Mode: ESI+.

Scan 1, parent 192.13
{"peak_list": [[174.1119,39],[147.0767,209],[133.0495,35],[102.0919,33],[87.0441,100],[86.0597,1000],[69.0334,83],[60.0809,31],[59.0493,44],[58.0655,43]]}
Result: Unknown. RT = 10.4 min

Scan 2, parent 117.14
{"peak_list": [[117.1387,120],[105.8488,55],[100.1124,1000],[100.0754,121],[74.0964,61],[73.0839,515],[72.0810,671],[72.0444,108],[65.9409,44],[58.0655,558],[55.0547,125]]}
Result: Low-mass fragments fit 100.1124 C6H14N+, 74.0964 C4H12N+, 72.0810 C4H10N+, 58.0655 C3H8N+. RT = 10.4 min

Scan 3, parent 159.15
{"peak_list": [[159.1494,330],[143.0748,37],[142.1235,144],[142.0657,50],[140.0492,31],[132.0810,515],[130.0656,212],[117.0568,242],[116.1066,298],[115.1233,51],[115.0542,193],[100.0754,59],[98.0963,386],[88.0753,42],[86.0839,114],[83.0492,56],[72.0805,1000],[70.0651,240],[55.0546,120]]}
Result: Low-mass fragments fit 116.1066 C6H14NO+, 115.1233 C6H15N2+, 100.0754 C5H10NO+, 98.0963 C6H12N+, 72.0805 C4H10N+, 70.0651 C4H8N+, 55.0546 C4H7+. RT = 10.4 min

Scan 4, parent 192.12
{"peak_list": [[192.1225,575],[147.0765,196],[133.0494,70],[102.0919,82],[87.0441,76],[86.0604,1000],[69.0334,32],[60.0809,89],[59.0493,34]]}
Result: Low-mass fragments fit 147.0765 C5H11N2O3+. RT = 10.4 min

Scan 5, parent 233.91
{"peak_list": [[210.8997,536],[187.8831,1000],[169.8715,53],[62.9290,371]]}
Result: Reads as inorganic or metal-containing ion. RT = 10.4 min

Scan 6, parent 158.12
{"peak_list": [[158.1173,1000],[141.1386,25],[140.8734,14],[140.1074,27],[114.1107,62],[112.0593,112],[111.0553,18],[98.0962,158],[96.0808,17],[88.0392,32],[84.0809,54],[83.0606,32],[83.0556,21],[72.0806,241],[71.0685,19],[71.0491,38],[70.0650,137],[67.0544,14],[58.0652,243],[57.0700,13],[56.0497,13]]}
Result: No confident match or formula. RT = 10.5 min

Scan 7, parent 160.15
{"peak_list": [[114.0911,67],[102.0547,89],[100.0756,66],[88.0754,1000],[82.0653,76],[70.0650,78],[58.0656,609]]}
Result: No annotation. RT = 10.5 min

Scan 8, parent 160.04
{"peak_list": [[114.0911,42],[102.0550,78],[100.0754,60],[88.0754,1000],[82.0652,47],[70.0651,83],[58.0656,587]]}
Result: No annotation. RT = 10.5 min

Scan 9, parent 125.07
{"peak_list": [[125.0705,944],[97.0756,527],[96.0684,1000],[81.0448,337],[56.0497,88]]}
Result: Low-mass fragments fit 97.0756 C5H9N2+, 81.0448 C4H5N2+, 56.0497 C3H6N+. RT = 10.5 min

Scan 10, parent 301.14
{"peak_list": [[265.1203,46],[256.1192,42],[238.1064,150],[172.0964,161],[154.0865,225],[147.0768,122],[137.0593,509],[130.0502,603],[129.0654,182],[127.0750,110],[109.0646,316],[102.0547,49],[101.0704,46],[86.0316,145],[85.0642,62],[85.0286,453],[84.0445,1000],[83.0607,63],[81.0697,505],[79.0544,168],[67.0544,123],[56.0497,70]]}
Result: Low-mass fragments fit 172.0964 C8H14NO3+, 154.0865 C8H12NO2+, 147.0768 C5H11N2O3+, 130.0502 C5H8NO3+, 129.0654 C5H9N2O2+, 127.0750 C7H11O2+, 109.0646 C7H9O+, 85.0286 C4H5O2+, 84.0445 C4H6NO+, 83.0607 C4H7N2+, 81.0697 C6H9+, 79.0544 C6H7+, 67.0544 C5H7+, 56.0497 C3H6N+. RT = 10.5 min

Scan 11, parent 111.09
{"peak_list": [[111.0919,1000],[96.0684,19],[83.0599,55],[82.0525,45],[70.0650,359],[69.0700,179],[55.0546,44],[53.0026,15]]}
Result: Low-mass fragments fit 83.0599 C4H7N2+, 70.0650 C4H8N+, 69.0700 C5H9+. RT = 10.5 min

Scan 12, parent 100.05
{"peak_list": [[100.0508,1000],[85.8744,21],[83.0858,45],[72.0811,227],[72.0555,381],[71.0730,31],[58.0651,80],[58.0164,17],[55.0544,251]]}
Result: Low-mass fragments fit 72.0555 C2H6N3+. RT = 10.5 min

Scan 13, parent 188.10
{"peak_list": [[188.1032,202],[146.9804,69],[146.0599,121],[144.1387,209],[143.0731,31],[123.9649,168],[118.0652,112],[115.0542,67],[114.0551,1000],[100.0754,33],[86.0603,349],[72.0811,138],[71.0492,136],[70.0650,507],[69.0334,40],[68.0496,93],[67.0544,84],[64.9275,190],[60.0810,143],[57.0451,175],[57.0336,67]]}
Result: Low-mass fragments fit 60.0810 C3H10N+. RT = 10.5 min

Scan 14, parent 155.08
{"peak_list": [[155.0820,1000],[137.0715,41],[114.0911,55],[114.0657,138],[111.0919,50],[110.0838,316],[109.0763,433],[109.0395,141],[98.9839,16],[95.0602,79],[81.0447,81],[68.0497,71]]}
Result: Low-mass fragments fit 114.0657 C4H8N3O+, 111.0919 C6H11N2+, 109.0763 C6H9N2+, 109.0395 C5H5N2O+, 95.0602 C5H7N2+, 81.0447 C4H5N2+, 68.0497 C4H6N+. RT = 10.5 min

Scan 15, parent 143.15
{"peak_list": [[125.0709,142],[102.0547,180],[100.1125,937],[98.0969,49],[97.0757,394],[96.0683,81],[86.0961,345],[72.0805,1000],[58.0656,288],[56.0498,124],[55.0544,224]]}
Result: The ion at 72.0805 would be the monomer if this is a proton-bound dimer. RT = 10.5 min

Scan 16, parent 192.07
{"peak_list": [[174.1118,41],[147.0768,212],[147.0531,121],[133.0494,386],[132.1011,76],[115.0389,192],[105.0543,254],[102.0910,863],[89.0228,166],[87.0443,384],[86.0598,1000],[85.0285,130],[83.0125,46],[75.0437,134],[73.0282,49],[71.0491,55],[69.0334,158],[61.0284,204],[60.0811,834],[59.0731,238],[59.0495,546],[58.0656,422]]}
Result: Low-mass fragments fit 115.0389 C5H7O3+, 105.0543 C4H9O3+, 102.0910 C5H12NO+, 89.0228 C3H5O3+, 87.0443 C4H7O2+, 86.0598 C4H8NO+, 85.0285 C4H5O2+, 75.0437 C3H7O2+, 71.0491 C4H7O+, 69.0334 C4H5O+, 61.0284 C2H5O2+, 60.0811 C3H10N+, 59.0495 C3H7O+, 58.0656 C3H8N+. RT = 10.5 min

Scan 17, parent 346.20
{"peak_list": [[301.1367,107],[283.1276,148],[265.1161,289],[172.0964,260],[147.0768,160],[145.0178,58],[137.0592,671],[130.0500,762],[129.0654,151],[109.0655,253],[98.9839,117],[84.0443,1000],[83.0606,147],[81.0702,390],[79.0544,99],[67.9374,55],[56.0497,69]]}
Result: Low-mass fragments fit 130.0500 C5H8NO3+, 129.0654 C5H9N2O2+, 84.0443 C4H6NO+, 83.0606 C4H7N2+, 81.0702 C6H9+, 79.0544 C6H7+, 56.0497 C3H6N+. RT = 10.5 min

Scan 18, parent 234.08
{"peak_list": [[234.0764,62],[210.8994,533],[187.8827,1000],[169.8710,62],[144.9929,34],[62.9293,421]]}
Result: Reads as inorganic or metal-containing ion. RT = 10.5 min

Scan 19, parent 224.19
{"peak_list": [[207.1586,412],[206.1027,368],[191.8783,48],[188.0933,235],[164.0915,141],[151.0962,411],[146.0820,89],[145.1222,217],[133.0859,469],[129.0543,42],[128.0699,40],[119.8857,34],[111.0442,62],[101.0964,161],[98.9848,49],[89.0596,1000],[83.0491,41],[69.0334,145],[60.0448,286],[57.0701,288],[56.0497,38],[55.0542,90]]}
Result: Unknown. RT = 10.5 min

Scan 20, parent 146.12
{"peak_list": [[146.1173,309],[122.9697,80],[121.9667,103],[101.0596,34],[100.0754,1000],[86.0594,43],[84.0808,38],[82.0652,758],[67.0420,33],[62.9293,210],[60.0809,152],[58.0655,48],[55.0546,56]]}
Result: Not annotated. RT = 10.6 min

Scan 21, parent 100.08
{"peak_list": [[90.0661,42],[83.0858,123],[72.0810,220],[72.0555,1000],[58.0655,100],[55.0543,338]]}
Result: Not annotated. RT = 10.6 min

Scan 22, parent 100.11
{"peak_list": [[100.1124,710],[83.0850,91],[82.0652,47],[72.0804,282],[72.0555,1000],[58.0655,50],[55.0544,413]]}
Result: Low-mass fragments fit 83.0850 C6H11+, 72.0804 C4H10N+. RT = 10.6 min

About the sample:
Species: Homo sapiens
Instrument: Q Exactive
Clinical group: resistant hypertension patients
Smoking: NonSmoker
Material: urine
Method: pHILIC, Q Exactive, positive mode MS/MS
Extract: chloroform/methanol/water (1:3:1)
Project: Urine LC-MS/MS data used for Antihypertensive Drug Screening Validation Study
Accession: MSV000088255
